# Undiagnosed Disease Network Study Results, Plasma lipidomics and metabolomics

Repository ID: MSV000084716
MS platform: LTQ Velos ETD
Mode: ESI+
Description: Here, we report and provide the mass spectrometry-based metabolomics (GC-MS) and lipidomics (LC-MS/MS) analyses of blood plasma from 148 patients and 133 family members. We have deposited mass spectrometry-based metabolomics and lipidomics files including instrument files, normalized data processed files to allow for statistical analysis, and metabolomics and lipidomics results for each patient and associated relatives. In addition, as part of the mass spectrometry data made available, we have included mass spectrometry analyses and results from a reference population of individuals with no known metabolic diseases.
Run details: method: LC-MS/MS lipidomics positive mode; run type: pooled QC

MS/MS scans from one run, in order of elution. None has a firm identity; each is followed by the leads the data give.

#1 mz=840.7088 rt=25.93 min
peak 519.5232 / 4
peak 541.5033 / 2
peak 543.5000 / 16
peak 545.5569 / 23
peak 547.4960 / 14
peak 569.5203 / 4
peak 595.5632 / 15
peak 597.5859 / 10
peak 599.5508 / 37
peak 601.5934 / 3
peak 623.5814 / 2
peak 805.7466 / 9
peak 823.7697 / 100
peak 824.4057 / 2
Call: Best ion formula, uncertain: C53H94NO6+. This scan alone may not settle the call.

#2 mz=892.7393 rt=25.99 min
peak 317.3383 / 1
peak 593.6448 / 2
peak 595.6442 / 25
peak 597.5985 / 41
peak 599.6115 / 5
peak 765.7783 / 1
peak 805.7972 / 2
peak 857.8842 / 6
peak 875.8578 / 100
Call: Best ion formula, uncertain: C57H98NO6+. Some main peaks are unassigned, so the spectrum may be mixed.

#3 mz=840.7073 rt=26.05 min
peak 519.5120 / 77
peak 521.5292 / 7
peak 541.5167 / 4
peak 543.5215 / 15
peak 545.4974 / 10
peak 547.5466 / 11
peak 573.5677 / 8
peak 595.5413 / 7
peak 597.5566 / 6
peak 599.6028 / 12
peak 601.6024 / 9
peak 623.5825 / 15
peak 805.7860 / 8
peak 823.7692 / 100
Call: Best ion formula, uncertain: C53H94NO6+. This scan alone may not settle the call.

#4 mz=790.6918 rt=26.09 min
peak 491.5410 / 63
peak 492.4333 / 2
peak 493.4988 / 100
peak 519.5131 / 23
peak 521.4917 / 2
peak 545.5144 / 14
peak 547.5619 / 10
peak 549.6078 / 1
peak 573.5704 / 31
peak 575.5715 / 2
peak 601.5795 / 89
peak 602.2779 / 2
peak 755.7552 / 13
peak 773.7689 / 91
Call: Best ion formula, uncertain: C49H92NO6+. Estimated probability 0.64.

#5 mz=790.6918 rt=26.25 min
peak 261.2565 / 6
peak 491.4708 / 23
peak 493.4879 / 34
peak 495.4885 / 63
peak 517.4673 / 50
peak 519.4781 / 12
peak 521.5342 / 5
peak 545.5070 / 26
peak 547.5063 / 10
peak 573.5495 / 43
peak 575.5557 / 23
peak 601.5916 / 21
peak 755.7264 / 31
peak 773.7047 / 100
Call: Ion formula C49H92NO6+; adduct and structure open. This scan alone may not settle the call.

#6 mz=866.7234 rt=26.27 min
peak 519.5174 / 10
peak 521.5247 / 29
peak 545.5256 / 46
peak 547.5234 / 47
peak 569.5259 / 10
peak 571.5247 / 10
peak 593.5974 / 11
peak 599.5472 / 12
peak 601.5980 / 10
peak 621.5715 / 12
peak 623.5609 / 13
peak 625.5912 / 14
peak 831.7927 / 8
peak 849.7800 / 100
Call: Best ion formula, uncertain: C55H96NO6+.

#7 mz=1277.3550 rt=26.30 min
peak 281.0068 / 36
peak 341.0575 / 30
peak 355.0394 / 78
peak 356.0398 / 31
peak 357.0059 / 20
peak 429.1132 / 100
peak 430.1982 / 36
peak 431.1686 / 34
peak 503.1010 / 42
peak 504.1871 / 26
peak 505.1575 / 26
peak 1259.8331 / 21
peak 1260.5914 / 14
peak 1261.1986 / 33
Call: Reads as siloxane background ion. This scan alone may not settle the call. Estimated probability 0.93.

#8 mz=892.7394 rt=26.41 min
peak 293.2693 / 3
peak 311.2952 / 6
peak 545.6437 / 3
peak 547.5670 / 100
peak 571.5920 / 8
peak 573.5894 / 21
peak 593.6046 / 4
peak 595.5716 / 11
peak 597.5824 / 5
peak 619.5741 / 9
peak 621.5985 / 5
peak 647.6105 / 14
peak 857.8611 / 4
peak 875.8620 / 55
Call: Best ion formula, uncertain: C57H98NO6+. This scan alone may not settle the call. Estimated probability 0.77.

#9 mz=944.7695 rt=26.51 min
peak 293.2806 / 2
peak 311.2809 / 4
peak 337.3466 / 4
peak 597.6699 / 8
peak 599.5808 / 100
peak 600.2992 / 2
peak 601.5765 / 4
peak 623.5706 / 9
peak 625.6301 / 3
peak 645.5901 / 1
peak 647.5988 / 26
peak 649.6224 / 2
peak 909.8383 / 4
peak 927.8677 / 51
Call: Best ion formula, uncertain: C61H102NO6+. This scan alone may not settle the call.

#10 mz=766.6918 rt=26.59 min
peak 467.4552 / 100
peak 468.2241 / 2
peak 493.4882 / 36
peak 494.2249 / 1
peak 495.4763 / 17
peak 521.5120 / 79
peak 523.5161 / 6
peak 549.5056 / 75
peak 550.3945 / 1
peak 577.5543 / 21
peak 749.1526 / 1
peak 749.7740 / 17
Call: Ion formula C47H92NO6+; adduct and structure open. This scan alone may not settle the call.

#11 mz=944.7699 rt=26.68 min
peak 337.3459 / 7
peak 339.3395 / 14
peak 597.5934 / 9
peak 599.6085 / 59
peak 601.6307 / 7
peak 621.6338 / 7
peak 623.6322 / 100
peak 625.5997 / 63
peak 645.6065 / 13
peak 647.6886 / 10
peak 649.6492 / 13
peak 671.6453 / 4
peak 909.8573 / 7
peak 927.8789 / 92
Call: Ion formula C61H102NO6+; adduct and structure open. This scan alone may not settle the call. Estimated probability 0.91.

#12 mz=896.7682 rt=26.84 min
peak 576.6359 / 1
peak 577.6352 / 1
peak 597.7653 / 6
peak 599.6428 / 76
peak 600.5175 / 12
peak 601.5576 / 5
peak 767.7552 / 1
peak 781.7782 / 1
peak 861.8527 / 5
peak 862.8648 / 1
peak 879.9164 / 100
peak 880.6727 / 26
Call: Best ion formula, uncertain: C57H102NO6+. Some main peaks are unassigned, so the spectrum may be mixed.

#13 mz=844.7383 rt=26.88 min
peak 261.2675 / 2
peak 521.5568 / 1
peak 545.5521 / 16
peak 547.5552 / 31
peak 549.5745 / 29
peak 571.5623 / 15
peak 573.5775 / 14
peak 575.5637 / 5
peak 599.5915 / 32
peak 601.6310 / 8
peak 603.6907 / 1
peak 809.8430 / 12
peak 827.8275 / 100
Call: Best ion formula, uncertain: C53H98NO6+.

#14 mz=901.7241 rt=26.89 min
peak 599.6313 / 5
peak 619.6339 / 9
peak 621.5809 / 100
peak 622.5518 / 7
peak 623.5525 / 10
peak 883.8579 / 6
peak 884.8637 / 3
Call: Best ion formula, uncertain: C57H98NaO6+.

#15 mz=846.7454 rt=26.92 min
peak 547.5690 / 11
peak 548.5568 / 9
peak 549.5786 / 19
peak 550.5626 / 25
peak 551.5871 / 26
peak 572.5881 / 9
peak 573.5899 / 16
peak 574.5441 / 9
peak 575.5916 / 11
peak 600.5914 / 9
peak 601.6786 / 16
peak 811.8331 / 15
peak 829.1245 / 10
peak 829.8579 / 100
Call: Best ion formula, uncertain: C53H98NO6+. What was isolated is the M+2 isotope of that ion.
